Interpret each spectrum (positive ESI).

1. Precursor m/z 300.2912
104.0713 13 C4H10NO2+ / 105.0724 1 / 300.2904 100 C18H38NO2+ (precursor)
ID: The ion is C18H38NO2+. Likely class: Carboxylic acids and derivatives. Estimated probability 1.00. RT 7.3 min.
Candidates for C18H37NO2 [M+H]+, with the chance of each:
- 2-[dimethyl(tetradecyl)azaniumyl]acetate, CCCCCCCCCCCCCC[N+](C)(C)CC(=O)[O-], p=30%
- not listed, p=70%

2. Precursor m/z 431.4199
107.0863 4 / 118.0871 17 C5H12NO2+ / 119.0858 9 C9H11+ / 135.0831 6 / 146.1182 52 C7H16NO2+ / 254.2477 5 / 298.3099 28 C19H40NO+ / 299.3131 7 / 326.3410 100 C21H44NO+ / 327.3444 25 / 387.2069 4 / 429.2126 5 / 431.4211 43 C25H55N2O3+ (precursor)
ID: Likely CCCCCCCCCCCCCCCCN(CCO)CCCN(CCO)CCO or a close isomer (C25H54N2O3, [M+H]+). Estimated probability 0.72. RT 6.8 min.
Candidates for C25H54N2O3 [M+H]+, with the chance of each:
- CCCCCCCCCCCCCCCCN(CCO)CCCN(CCO)CCO, p=72%
- not listed, p=28%

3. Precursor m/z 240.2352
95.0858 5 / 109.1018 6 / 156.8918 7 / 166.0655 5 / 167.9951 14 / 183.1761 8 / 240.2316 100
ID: Best ion formula, uncertain: C15H30NO+. RT 6.1 min.

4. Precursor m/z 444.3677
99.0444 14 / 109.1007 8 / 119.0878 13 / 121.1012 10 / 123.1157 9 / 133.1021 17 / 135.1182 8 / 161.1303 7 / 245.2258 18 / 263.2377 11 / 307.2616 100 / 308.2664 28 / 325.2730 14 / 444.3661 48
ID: By mass alone: 135.1182 C10H15+. RT 6.8 min.

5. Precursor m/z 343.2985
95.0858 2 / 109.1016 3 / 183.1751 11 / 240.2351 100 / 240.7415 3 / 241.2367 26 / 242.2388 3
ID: The ion is C19H39N2O3+. This ion alone may not settle the call. Some main peaks are unassigned, so the spectrum may be mixed. RT 6.1 min.

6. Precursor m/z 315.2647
95.0852 2 / 155.1438 14 C10H19O+ / 212.2023 100 C13H26NO+ / 213.2039 12
ID: [M+H]+ of C17H34N2O3; best candidate, uncertain: 2-[3-(decanoylamino)propyl-dimethylazaniumyl]acetate, CCCCCCCCCC(=O)NCCC[N+](C)(C)CC(=O)[O-]. Estimated probability 0.54. RT 5.3 min.
Candidates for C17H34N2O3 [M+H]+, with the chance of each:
- 2-[3-(decanoylamino)propyl-dimethylazaniumyl]acetate, CCCCCCCCCC(=O)NCCC[N+](C)(C)CC(=O)[O-], p=54%
- not listed, p=46%

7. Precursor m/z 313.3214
268.2634 100 C17H34NO+ loss of C2H7N / 269.2673 30 / 270.2688 5 / 313.3221 13 C19H41N2O+ (precursor)
ID: Likely N-[3-(dimethylamino)propyl]tetradecanamide, CCCCCCCCCCCCCC(=O)NCCCN(C)C or a close isomer (C19H40N2O, [M+H]+). Estimated probability 0.81. RT 7.0 min.
Candidates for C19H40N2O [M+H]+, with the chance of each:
- N-[3-(dimethylamino)propyl]tetradecanamide, CCCCCCCCCCCCCC(=O)NCCCN(C)C, p=81%
- not listed, p=19%

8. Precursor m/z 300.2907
104.0707 15 C4H10NO2+ / 282.2788 3 C18H36NO+ loss of H2O / 300.2904 100 C18H38NO2+ (precursor)
ID: The ion is C18H38NO2+. Estimated probability 1.00. RT 7.2 min.

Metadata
Species named by the depositors: Homo sapiens
MS platform: maXis
Sample: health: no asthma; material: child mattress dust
Study: Mattress Dust
Keywords: asthma
